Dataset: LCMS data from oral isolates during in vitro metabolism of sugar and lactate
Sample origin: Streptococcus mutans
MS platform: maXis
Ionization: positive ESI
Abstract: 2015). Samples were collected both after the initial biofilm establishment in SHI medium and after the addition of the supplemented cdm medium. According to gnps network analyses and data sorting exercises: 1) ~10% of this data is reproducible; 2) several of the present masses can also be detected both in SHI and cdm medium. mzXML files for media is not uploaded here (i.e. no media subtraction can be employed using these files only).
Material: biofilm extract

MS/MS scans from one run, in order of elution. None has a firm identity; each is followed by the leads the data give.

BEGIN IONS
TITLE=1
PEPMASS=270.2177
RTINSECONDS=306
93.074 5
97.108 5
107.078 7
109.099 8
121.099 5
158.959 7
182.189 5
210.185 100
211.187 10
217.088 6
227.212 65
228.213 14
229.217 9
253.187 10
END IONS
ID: C14H28N3O2+; most likely C14H27N3O2 as [M+H]+. No structure assigned. This scan alone may not settle the call.
Assigned peaks: 227.212 C13H27N2O+ (HNCO lost); 210.185 C13H24NO+ (CH4N2O lost); 182.189 C12H24N+ (C2H4N2O2 lost); 121.099 C9H13+ (C5H15N3O2 lost); 109.099 C8H13+ (C6H15N3O2 lost)

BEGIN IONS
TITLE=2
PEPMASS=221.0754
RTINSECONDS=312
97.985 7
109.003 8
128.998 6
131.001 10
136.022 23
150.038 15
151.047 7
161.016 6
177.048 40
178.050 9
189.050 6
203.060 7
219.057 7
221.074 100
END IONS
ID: [M+H]+ of C11H12N2OS; best candidate, uncertain: 2-(4-Morpholinyl)benzothiazole, c1ccc2sc(N3CCOCC3)nc2c1.
Structure candidates for C11H12N2OS [M+H]+, most likely first: 2-(4-Morpholinyl)benzothiazole, c1ccc2sc(N3CCOCC3)nc2c1 (54%); 1-(3-amino-4,6-dimethyl-2-thieno[2,3-b]pyridinyl)ethanone, CC(=O)c1sc2nc(C)cc(C)c2c1N (3%); other (43%)
Assigned peaks: 221.074 C11H13N2OS+ precursor; 189.050 C10H9N2S+ (CH4O lost); 177.048 C9H9N2S+ (C2H4O lost); 161.016 C8H5N2S+ (C3H8O lost); 150.038 C8H8NS+ (C3H5NO lost); 136.022 C7H6NS+ (C4H7NO lost)

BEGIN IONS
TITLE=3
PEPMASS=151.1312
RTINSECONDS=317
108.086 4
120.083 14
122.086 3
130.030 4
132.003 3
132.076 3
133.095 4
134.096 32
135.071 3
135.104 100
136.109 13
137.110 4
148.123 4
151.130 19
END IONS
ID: Ion formula probably C10H16N+. The selected precursor is its M+1 isotope peak.

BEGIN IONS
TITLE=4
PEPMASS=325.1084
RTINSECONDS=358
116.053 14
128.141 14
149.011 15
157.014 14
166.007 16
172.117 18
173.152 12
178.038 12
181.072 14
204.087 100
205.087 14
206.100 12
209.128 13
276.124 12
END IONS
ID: C12H25N2O2S3+; most likely C12H24N2O2S3 as [M+H]+. No structure assigned. This scan alone may not settle the call.
Structure candidates for C12H24N2O2S3 [M+H]+, most likely first: CCCCN(CCCC)C(=S)SSCC(N)C(=O)O (in silico) (17%); other (83%)
Assigned peaks: 206.100 C12H16NS+ (H9NO2S2 lost); 204.087 C9H18NS2+ (C3H7NO2S lost); 181.072 C7H17OS2+ (C5H8N2OS lost); 173.152 C10H21O2+ (C2H4N2S3 lost); 157.014 C7H9S2+ (C5H16N2O2S lost); 128.141 C8H18N+ (C4H7NO2S3 lost); 116.053 C5H10NS+

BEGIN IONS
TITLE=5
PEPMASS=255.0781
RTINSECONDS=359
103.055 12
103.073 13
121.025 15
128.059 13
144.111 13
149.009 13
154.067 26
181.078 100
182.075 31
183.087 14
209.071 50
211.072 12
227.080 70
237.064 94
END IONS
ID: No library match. No confident formula. Precursor loses H2O to 237.064, CO to 227.080, CH2O2 to 209.071, C2H2O3 to 181.078.

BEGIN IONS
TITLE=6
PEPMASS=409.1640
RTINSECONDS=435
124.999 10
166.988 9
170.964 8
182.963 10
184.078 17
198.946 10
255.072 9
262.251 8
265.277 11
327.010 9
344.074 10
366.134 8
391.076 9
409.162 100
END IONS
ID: Composition C22H26NaO6+; not identified further. Another ion of the same compound would help confirm this.

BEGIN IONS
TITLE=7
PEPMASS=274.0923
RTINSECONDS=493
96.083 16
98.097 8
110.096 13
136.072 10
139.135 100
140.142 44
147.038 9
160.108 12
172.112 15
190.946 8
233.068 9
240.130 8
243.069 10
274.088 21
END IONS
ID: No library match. No confident formula. Small ions: 98.097 C6H12N+.

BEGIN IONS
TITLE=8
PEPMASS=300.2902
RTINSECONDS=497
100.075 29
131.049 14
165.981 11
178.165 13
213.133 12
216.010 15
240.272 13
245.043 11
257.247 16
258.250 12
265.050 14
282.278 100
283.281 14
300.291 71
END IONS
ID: C18H38NO2+; most likely C18H37NO2 as [M+H]+. No structure assigned.

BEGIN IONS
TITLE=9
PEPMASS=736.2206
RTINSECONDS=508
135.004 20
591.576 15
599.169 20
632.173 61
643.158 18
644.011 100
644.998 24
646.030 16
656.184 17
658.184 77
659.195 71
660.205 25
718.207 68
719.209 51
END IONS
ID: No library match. No confident formula. Precursor loses H2O to 718.207.

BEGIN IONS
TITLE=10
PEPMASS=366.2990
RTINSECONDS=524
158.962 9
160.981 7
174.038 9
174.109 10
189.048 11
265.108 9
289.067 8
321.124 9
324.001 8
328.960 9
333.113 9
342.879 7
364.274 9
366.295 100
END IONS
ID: Ion formula probably C20H41NNaO3+. Another ion of the same compound would help confirm this.

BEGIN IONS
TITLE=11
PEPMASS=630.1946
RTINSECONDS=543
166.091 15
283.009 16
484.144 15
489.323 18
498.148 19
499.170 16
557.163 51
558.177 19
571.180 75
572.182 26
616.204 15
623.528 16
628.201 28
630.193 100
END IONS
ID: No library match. No confident formula. Precursor loses C5H8O4 to 498.148.

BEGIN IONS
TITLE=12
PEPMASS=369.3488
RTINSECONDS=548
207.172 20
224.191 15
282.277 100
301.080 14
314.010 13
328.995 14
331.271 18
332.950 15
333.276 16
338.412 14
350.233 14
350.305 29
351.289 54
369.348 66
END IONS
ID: Ion formula probably C22H45N2O2+. This scan alone may not settle the call. Much of the strong signal is not assigned to this ion.

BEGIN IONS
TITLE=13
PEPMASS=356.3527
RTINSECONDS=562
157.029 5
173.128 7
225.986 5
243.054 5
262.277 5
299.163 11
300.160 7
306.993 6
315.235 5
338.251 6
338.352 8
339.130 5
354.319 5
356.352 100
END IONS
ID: Ion formula probably C22H46NO2+. This scan alone may not settle the call.

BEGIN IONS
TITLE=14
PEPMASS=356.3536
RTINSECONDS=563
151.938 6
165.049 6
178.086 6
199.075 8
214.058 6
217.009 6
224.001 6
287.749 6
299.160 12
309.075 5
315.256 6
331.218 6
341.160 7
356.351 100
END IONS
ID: Ion formula probably C22H46NO2+.

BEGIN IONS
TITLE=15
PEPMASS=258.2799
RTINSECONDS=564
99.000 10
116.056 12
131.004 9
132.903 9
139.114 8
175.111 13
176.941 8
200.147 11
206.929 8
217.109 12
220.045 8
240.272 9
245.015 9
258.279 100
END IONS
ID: Ion formula probably C16H36NO+. This scan alone may not settle the call.

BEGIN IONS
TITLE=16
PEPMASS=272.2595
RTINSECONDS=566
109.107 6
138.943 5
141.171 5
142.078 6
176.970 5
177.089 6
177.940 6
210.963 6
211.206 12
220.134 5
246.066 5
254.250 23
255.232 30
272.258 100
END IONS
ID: C16H34NO2+; most likely C16H33NO2 as [M+H]+. No structure assigned.

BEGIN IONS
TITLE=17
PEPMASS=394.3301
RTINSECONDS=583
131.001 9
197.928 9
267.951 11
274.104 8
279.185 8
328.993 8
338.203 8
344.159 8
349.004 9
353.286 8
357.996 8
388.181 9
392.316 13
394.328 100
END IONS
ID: Ion formula probably C22H45NNaO3+. Another ion of the same compound would help confirm this.

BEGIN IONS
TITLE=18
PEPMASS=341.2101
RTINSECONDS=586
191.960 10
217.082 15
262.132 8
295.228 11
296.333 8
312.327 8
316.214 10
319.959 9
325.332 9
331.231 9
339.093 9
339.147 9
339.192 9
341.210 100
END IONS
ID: Ion formula probably C22H29O3+. This scan alone may not settle the call.

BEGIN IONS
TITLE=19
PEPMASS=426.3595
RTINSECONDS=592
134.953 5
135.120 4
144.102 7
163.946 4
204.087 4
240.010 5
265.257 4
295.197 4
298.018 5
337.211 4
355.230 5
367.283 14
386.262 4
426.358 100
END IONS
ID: Ion formula probably C25H48NO4+.

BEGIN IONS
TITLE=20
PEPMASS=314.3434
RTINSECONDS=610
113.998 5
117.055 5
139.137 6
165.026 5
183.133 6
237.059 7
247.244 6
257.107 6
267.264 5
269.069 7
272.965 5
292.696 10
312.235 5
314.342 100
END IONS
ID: Ion formula probably C20H44NO+. This scan alone may not settle the call.

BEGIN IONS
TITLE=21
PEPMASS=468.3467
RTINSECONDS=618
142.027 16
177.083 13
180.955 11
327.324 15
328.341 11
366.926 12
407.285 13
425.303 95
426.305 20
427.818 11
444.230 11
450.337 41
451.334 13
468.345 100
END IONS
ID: Likely the lipid LPE O-18:0 (C23H50NO6P, [M+H]+). This scan alone may not settle the call.
Assigned peaks: 468.345 C23H51NO6P+ precursor; 450.337 C23H49NO5P+ (H2O lost); 425.303 C21H46O6P+ (C2H5N lost); 327.324 C21H43O2+ (C2H8NO4P lost)

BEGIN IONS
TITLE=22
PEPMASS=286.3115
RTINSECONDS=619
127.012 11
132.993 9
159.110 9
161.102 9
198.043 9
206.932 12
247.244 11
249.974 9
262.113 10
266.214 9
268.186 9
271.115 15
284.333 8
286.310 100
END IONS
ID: Ion formula probably C18H40NO+. This scan alone may not settle the call.

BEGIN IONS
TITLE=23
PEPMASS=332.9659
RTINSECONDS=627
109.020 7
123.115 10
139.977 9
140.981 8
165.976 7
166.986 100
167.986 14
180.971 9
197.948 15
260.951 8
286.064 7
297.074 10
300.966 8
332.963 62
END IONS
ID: Reads as inorganic or metal-containing ion. This scan alone may not settle the call.

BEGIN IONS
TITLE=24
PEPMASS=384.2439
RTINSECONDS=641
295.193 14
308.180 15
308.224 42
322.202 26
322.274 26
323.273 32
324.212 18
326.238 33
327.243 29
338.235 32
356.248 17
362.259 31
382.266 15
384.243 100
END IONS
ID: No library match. No confident formula. Precursor loses CO to 356.248, CH2O2 to 338.235.

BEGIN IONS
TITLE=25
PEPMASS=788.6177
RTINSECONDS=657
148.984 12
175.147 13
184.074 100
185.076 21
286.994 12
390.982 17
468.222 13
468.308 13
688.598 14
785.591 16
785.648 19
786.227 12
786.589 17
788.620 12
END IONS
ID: C44H87NO8P+; most likely C44H86NO8P as [M+H]+. No structure assigned.

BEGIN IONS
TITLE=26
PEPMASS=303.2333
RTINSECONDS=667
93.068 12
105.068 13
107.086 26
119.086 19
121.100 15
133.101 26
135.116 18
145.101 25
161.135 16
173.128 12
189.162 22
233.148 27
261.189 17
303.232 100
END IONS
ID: Composition C20H31O2+; not identified further.
Assigned peaks: 303.232 C20H31O2+ precursor; 189.162 C14H21+ (C6H10O2 lost); 145.101 C11H13+ (C9H18O2 lost); 135.116 C10H15+ (C10H16O2 lost); 133.101 C10H13+ (C10H18O2 lost); 121.100 C9H13+ (C11H18O2 lost); 119.086 C9H11+ (C11H20O2 lost); 107.086 C8H11+ (C12H20O2 lost); 105.068 C8H9+ (C12H22O2 lost); 93.068 C7H9+

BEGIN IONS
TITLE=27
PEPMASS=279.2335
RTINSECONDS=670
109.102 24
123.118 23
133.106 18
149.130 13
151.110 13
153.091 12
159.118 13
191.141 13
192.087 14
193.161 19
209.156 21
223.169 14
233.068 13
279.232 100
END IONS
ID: Ion formula probably C18H31O2+. Much of the strong signal is not assigned to this ion.

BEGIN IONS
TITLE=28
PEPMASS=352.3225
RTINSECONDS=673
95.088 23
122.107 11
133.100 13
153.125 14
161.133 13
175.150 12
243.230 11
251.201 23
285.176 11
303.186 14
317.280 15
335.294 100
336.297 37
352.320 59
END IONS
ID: Ion formula probably C22H42NO2+.
Assigned peaks: 352.320 C22H42NO2+ precursor; 335.294 C22H39O2+ (NH3 lost); 317.280 C22H37O+ (H2O + NH3 lost); 251.201 C16H27O2+ (C6H15N lost); 243.230 C15H31O2+ (C7H11N lost); 161.133 C12H17+ (C10H25NO2 lost); 153.125 C10H17O+ (C12H25NO lost); 133.100 C10H13+

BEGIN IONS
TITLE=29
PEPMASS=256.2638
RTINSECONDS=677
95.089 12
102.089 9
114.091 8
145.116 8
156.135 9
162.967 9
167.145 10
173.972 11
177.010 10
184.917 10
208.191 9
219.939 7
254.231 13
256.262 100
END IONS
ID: Ion formula probably C16H34NO+. This scan alone may not settle the call.
